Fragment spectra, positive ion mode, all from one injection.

{"spectrum_id": 1, "precursor_mz": 407.3148, "precursor_charge": "1+", "mz": [55.0550, 57.0697, 67.0538, 69.0712, 77.0388, 79.0522, 81.0694, 91.0528, 92.0559, 93.0686, 105.0697, 107.0865, 109.0629, 111.0790, 115.0536, 118.0719, 120.0545, 131.0841, 133.1009, 137.0588, 152.0604, 161.0967, 185.0397, 186.0519, 186.1049, 189.9664, 217.0116, 262.1338], "intensity": [49, 79, 51, 64, 75, 171, 128, 999, 125, 64, 989, 134, 31, 50, 175, 69, 127, 151, 985, 118, 70, 162, 75, 72, 55, 130, 132, 62], "label": ["C4H7+", "C4H9+", "C5H7+", "", "C6H5+", "", "C6H9+", "", "", "", "C8H9+", "", "", "", "C9H7+", "", "", "", "C10H13+", "C8H9O2+", "", "C11H13O+", "", "", "", "", "", ""]}
Call: Ion formula probably C25H43O4+. Eluted at 8.6 min.
Chance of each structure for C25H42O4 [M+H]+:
COC(=O)CCC(C)C1CCC2C3C(O)CC4CC(O)CCC4(C)C3CCC12C 10%
none of these 90%

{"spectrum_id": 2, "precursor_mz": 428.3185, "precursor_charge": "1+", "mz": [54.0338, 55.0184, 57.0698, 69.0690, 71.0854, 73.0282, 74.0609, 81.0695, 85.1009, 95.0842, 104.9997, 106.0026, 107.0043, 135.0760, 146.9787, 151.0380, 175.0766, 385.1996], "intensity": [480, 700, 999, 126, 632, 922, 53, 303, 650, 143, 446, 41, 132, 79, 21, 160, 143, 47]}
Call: By mass alone: 85.1009 C6H13+, 81.0695 C6H9+, 74.0609 C3H8NO+, 73.0282 C3H5O2+, 71.0854 C5H11+, 69.0690 C5H9+, 57.0698 C4H9+, 55.0184 C3H3O+, 54.0338 C3H4N+. Formula candidates: C24H46NO3S+ (score 0.33, explains 83%). Eluted at 8.7 min.

{"spectrum_id": 3, "precursor_mz": 437.1928, "precursor_charge": "1+", "mz": [55.0530, 73.0282, 81.0699, 97.0901, 109.1004, 121.0997, 133.1005, 153.0693, 170.0938, 180.0798, 182.1083, 190.9396, 281.1234], "intensity": [774, 694, 604, 301, 999, 187, 472, 723, 750, 570, 390, 389, 86], "label": ["", "C3H5O2+", "C6H9+", "", "C8H13+", "", "C10H13+", "C12H9+", "", "", "C14H14+•", "", ""]}
Call: Ion formula probably C24H30NaO6+. A better scan would help confirm this. Eluted at 8.7 min.

{"spectrum_id": 4, "precursor_mz": 338.3413, "precursor_charge": "1+", "mz": [55.0163, 55.0526, 56.0202, 56.0567, 57.0690, 65.0404, 67.0532, 69.0696, 71.0491, 72.0439, 83.0487, 84.0518, 105.0683, 108.0783, 128.0601, 150.9826, 184.0861, 209.1129], "intensity": [57, 241, 299, 234, 319, 81, 280, 999, 357, 393, 98, 272, 75, 141, 225, 33, 155, 73], "label": ["", "", "", "", "C4H9+", "", "C5H7+", "C5H9+", "C4H7O+", "C3H6NO+", "C5H7O+", "", "", "", "", "", "", ""]}
Call: The ion is C22H44NO+. A better scan would help confirm this. Eluted at 8.7 min.

{"spectrum_id": 5, "precursor_mz": 907.3494, "precursor_charge": "1+", "mz": [185.1323, 366.1433, 400.1633, 491.1516, 901.4630, 907.3499], "intensity": [19, 8, 6, 23, 7, 999], "label": ["C14H17+", "", "", "", "", "C53H58NaO8P2+ (precursor)"]}
Call: [M+Na]+ of C53H58O8P2; best candidate, uncertain: CC(C)(c1ccccc1)c1ccc(OP2(=O)OCC3(CO2)COP(=O)(Oc2ccc(C(C)(C)c4ccccc4)cc2C(C)(C)c2ccccc2)OC3)c(C(C)(C)c2ccccc2)c1. Another ion of the same compound would help confirm this. Eluted at 8.7 min.

{"spectrum_id": 6, "precursor_mz": 907.3494, "precursor_charge": "1+", "mz": [55.0166, 71.0843, 81.0698, 129.0536, 131.0713, 175.1494, 192.1083, 201.1266, 221.1114, 247.2033, 295.1379, 313.1674, 319.1720, 319.1904, 347.2535, 415.1439, 416.1468, 418.1244, 433.2911, 440.1830, 442.2539, 485.1834, 487.1667, 515.1921, 516.2018, 517.2061, 525.1479, 559.2244, 745.4219, 766.5006, 780.5107, 805.4958, 892.3256, 907.3477], "intensity": [21, 26, 40, 19, 32, 20, 25, 22, 81, 9, 49, 6, 18, 5, 33, 15, 30, 17, 16, 15, 48, 49, 9, 200, 74, 20, 22, 20, 11, 26, 9, 79, 17, 999], "label": ["", "", "C6H9+", "C6H9O3+", "", "", "", "C14H17O+", "", "C15H28NaO+", "", "", "", "", "C20H36NaO3+", "", "", "", "", "", "", "", "", "", "", "", "", "", "", "", "", "", "", "C53H58NaO8P2+ (precursor)"]}
Call: Ion formula probably C53H58NaO8P2+. Another ion of the same compound would help confirm this. Eluted at 8.7 min.

{"spectrum_id": 7, "precursor_mz": 338.3413, "precursor_charge": "1+", "mz": [57.0690, 59.0606, 67.0539, 69.0683, 71.0857, 73.0279, 81.0691, 83.0847, 84.0881, 85.0990, 95.0855, 97.0638, 97.1008, 109.0998, 111.1159, 114.0912, 121.1040, 135.1150, 144.0666, 147.1141, 163.1464, 164.1514, 177.1612, 184.1661, 191.1787, 192.1810, 199.1859, 200.0542, 216.1830, 232.2141, 278.1440, 303.3020, 304.3057, 321.1853, 321.3119, 338.3373], "intensity": [670, 96, 312, 303, 601, 302, 825, 925, 216, 124, 650, 418, 999, 524, 388, 183, 368, 197, 96, 156, 106, 319, 123, 254, 125, 99, 199, 167, 276, 117, 123, 99, 182, 159, 167, 203], "label": ["C4H9+", "", "C5H7+", "", "C5H11+", "", "C6H9+", "C6H11+", "", "", "C7H11+", "C6H9O+", "C7H13+", "", "C8H15+", "C6H12NO+", "", "", "", "", "", "", "", "", "", "", "", "", "", "", "", "", "", "", "", ""]}
Call: Ion formula probably C22H44NO+. Eluted at 8.7 min.

{"spectrum_id": 8, "precursor_mz": 338.3413, "precursor_charge": "1+", "mz": [55.0543, 57.0700, 67.0532, 69.0685, 71.0863, 72.0436, 72.0885, 93.0683, 105.0570, 121.1002, 128.0614, 154.0392, 182.0446, 221.0943], "intensity": [999, 130, 247, 150, 82, 106, 42, 56, 99, 122, 24, 53, 109, 28], "label": ["C4H7+", "C4H9+", "C5H7+", "", "C5H11+", "C3H6NO+", "", "", "", "C9H13+", "", "", "", ""]}
Call: A weak lead: FA 22:1 amide, C22H43NO, [M+H]+. Eluted at 8.7 min.

{"spectrum_id": 9, "precursor_mz": 885.3670, "precursor_charge": "1+", "mz": [83.0488, 91.0539, 119.0854, 120.0889, 337.0218, 377.0550, 493.1143, 571.1630, 572.1678, 649.2105], "intensity": [121, 282, 999, 123, 29, 74, 35, 41, 22, 23], "label": ["C5H7O+", "C7H7+", "C9H11+", "", "", "", "", "C29H33O8P2+", "", ""]}
Call: [M+H]+ of C53H58O8P2; best candidate, uncertain: CC(C)(c1ccccc1)c1ccc(OP2(=O)OCC3(CO2)COP(=O)(Oc2ccc(C(C)(C)c4ccccc4)cc2C(C)(C)c2ccccc2)OC3)c(C(C)(C)c2ccccc2)c1. A better scan would help confirm this. Eluted at 8.7 min.
Chance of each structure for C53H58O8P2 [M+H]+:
CC(C)(c1ccccc1)c1ccc(OP2(=O)OCC3(CO2)COP(=O)(Oc2ccc(C(C)(C)c4ccccc4)cc2C(C)(C)c2ccccc2)OC3)c(C(C)(C)c2ccccc2)c1 64%
none of these 36%

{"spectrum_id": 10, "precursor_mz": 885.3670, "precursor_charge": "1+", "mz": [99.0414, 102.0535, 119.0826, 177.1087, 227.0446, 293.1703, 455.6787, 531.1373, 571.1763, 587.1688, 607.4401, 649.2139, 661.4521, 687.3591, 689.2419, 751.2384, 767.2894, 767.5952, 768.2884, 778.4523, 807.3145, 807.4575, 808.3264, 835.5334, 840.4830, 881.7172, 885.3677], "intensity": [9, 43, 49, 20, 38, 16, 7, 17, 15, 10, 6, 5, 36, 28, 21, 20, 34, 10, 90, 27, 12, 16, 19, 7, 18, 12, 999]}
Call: Ion formula probably C53H59O8P2+. A better scan would help confirm this. Eluted at 8.7 min.

{"spectrum_id": 11, "precursor_mz": 433.3308, "precursor_charge": "1+", "mz": [57.0717, 58.0737, 59.0497, 67.0546, 77.0376, 79.0543, 80.0589, 91.0544, 93.0697, 94.0729, 99.0463, 102.0452, 103.0545, 105.0333, 105.0686, 106.0720, 107.0840, 108.0894, 110.0670, 115.0543, 117.0703, 120.0516, 123.1158, 131.0847, 133.1006, 136.1162, 138.9972, 143.0845, 149.0610, 161.0944, 179.1042, 181.1013, 240.1318], "intensity": [28, 84, 155, 38, 451, 265, 26, 568, 446, 61, 29, 112, 152, 93, 389, 50, 429, 308, 41, 170, 174, 92, 41, 51, 999, 49, 32, 152, 79, 154, 118, 72, 82], "label": ["", "", "C3H7O+", "", "C6H5+", "C6H7+", "", "C7H7+", "C7H9+", "", "", "", "C8H7+", "C7H5O+", "", "", "", "", "", "C9H7+", "C9H9+", "", "C9H15+", "C10H11+", "C10H13+", "", "", "C11H11+", "", "", "", "C14H13+", ""]}
Call: C27H45O4+; most likely C27H44O4 as [M+H]+. No structure assigned. Eluted at 8.8 min.
Chance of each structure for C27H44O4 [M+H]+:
Calcitetrol, C=C1C(=CC=C2CCCC3(C)C2CCC3C(C)CCC(O)C(C)(C)O)CC(O)CC1O 46%
CCC(O)C(C)C1OC1CC(C)C=CC=C(C)C1OC(=O)CCCCCCC=CC1C 5%
Barogenin, CC(CO)CCC(=O)C(C)C1C(=O)CC2C3CCC4CC(O)CCC4(C)C3CCC21C 3%
none of these 46%

{"spectrum_id": 12, "precursor_mz": 433.3308, "precursor_charge": "1+", "mz": [55.0533, 71.0843, 87.0424, 93.0692, 107.0842, 109.0993, 115.0741, 123.0424, 133.1001, 135.1168, 137.0583, 139.1121, 161.0962, 162.1004, 179.1061, 180.1081, 197.1157, 265.1601, 267.3147, 377.1939, 397.3385, 418.1928], "intensity": [70, 84, 73, 88, 197, 24, 32, 54, 38, 257, 83, 28, 204, 123, 999, 351, 76, 29, 27, 38, 124, 69], "label": ["C4H7+", "", "", "C7H9+", "", "", "", "", "", "C10H15+", "", "", "C11H13O+", "", "C11H15O2+", "", "", "", "", "", "", ""]}
Call: The ion is C27H45O4+. A better scan would help confirm this. Eluted at 8.8 min.

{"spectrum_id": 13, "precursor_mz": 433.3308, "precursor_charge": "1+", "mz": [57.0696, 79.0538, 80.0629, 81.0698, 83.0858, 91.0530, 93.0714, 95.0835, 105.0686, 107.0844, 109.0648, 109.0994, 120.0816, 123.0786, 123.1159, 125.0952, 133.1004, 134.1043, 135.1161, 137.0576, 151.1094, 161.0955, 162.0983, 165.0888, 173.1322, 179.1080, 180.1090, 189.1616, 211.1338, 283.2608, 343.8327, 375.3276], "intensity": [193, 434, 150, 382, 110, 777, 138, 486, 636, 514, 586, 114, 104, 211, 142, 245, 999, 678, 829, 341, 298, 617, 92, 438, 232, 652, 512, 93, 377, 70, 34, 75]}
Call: By mass alone: 173.1322 C13H17+, 135.1161 C10H15+, 133.1004 C10H13+, 123.1159 C9H15+, 109.0648 C7H9O+, 83.0858 C6H11+, 81.0698 C6H9+, 79.0538 C6H7+, 57.0696 C4H9+. Eluted at 8.8 min.

{"spectrum_id": 14, "precursor_mz": 433.3308, "precursor_charge": "1+", "mz": [55.0550, 57.0328, 57.0689, 59.0485, 79.0563, 81.0689, 91.0539, 93.0691, 95.0842, 105.0691, 107.0842, 108.0821, 119.0868, 131.0481, 133.1010, 161.0939, 169.1018, 179.1044, 250.0855, 333.1043], "intensity": [230, 144, 219, 155, 95, 110, 610, 481, 148, 494, 999, 95, 48, 222, 411, 238, 164, 100, 47, 146], "label": ["C4H7+", "C3H5O+", "C4H9+", "C3H7O+", "", "C6H9+", "C7H7+", "C7H9+", "", "C8H9+", "", "", "", "C9H7O+", "C10H13+", "", "C13H13+", "", "", ""]}
Call: The ion is C27H45O4+. A better scan would help confirm this. Eluted at 8.8 min.

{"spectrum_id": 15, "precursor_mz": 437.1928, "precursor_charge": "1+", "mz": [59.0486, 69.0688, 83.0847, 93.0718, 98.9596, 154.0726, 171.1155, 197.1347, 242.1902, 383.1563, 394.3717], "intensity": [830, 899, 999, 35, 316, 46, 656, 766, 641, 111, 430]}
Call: Ion formula probably C24H30NaO6+. A better scan would help confirm this. Eluted at 8.8 min.

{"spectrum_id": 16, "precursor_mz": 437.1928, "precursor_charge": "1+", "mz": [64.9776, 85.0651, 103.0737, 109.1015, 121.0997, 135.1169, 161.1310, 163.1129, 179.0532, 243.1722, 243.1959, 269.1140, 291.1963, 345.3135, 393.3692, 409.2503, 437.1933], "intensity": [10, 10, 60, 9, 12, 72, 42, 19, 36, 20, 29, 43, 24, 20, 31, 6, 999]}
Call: Ion formula probably C24H30NaO6+. A better scan would help confirm this. Eluted at 8.8 min.

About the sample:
Source: Tunicata
Acquired on: 6545 Q-TOF LC/MS
Preparation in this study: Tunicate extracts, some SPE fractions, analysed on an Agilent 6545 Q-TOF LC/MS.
Method: Agilent 6545 Q-TOF LC/MS
Material: tunicate
Title: South African Tunicate 2018 collection in Algoa Bay
Keywords: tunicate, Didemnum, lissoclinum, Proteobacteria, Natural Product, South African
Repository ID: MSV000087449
